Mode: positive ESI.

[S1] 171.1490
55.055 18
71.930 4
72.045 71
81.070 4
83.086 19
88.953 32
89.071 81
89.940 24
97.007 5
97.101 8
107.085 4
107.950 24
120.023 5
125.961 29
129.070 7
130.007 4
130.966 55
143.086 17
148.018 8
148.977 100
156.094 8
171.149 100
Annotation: Ion formula probably C9H19N2O+. Observed at 240 s.

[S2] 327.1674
81.070 7 C6H9+
84.081 6 C5H10N+
93.070 7 C7H9+
95.085 11 C7H11+
97.065 5 C6H9O+
99.081 5 C6H11O+
105.070 9 C8H9+
107.049 5 C7H7O+
107.086 4 C8H11+
109.065 5 C7H9O+
123.081 10 C8H11O+
145.102 6 C11H13+
202.084 59 C10H13NNaO2+
230.276 6
248.177 5
291.197 9
327.168 100 C17H24N2NaO3+ (precursor)
Annotation: Ion formula probably C17H24N2NaO3+. Observed at 237 s.
Structure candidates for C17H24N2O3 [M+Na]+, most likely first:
0.13 N-(cyclohexylcarbamoyl)-2-propoxybenzamide, CCCOc1ccccc1C(=O)NC(=O)NC1CCCCC1
0.87 something else

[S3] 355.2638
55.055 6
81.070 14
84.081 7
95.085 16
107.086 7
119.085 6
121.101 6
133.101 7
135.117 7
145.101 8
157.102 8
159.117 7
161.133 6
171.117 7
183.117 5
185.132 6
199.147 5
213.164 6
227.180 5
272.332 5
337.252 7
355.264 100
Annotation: Precursor loses H2O to 337.252. Small ions: 171.117 C13H15+, 159.117 C12H15+, 145.101 C11H13+, 135.117 C10H15+, 133.101 C10H13+, 121.101 C9H13+, 119.085 C9H11+, 107.086 C8H11+, 95.085 C7H11+, 84.081 C5H10N+, 81.070 C6H9+, 55.055 C4H7+. Observed at 239 s.

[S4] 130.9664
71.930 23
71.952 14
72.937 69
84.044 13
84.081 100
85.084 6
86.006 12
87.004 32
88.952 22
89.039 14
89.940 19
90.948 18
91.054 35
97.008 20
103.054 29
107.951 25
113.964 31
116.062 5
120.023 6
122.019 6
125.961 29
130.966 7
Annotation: Likely inorganic or metal-containing ion. Observed at 239 s.

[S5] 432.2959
60.045 9 C2H6NO+
74.060 4 C3H8NO+
87.044 9 C4H7O2+
120.066 6 C4H10NO3+
128.071 35 C6H10NO2+
146.081 100 C6H12NO3+
147.084 3
246.171 21 C12H24NO4+
293.209 2
318.190 3
Annotation: Ion formula probably C22H42NO7+. A better scan would help confirm this. Observed at 237 s.

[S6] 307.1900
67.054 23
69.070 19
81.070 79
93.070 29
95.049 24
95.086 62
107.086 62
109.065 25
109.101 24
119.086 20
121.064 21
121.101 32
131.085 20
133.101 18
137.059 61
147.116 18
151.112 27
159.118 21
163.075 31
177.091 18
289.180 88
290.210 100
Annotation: Precursor loses H2O to 289.180. Small ions: 151.112 C10H15O+, 147.116 C11H15+, 133.101 C10H13+, 131.085 C10H11+, 121.101 C9H13+, 119.086 C9H11+, 109.101 C8H13+, 109.065 C7H9O+, 107.086 C8H11+, 95.086 C7H11+, 95.049 C6H7O+, 93.070 C7H9+, 81.070 C6H9+, 69.070 C5H9+, 67.054 C5H7+. Observed at 237 s.

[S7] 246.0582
61.026 3
73.101 3
86.096 4
105.070 4 C8H9+
119.085 4
124.859 3
145.101 4
157.102 4
204.048 18 C11H10NOS+ (loss of C2H2O)
212.070 27
215.205 3
226.941 4
228.048 42 C13H10NOS+ (loss of H2O)
246.058 100 C13H12NO2S+ (precursor)
Annotation: Ion formula probably C13H12NO2S+. A better scan would help confirm this. Observed at 236 s.

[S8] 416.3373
55.055 1 C4H7+
60.081 4 C3H10N+
69.070 1
71.086 4 C5H11+
81.070 4 C6H9+
83.085 2 C6H11+
86.060 9 C4H8NO+
87.044 1 C4H7O2+
93.070 2 C7H9+
97.101 2 C7H13+
99.080 2 C6H11O+
102.091 28 C5H12NO+
104.071 6 C4H10NO2+
104.107 6 C5H14NO+
107.086 1
109.101 1 C8H13+
123.080 1 C8H11O+
125.096 2 C8H13O+
135.117 1 C10H15+
173.132 1
388.295 4
416.337 100 C23H46NO5+ (precursor)
Annotation: Ion formula probably C23H46NO5+. Observed at 242 s.

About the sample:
Source: Mus musculus
MS platform: Q Exactive
Preparation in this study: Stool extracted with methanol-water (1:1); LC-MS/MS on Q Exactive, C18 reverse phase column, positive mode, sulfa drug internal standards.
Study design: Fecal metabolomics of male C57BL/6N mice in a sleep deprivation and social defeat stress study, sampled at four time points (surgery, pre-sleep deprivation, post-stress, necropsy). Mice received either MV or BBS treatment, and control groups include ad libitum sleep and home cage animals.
Treatment: MV
Latitude and longitude as deposited: 42.06 N, 87.67 W
Time: pre sleep deprivation
Material: stool
Method: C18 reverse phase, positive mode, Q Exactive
Extract: methanol-water (1:1)
Strain: C57BL/6N
Sleep: sleep deprivation
Dataset: ONR Primary - Stool
Accession: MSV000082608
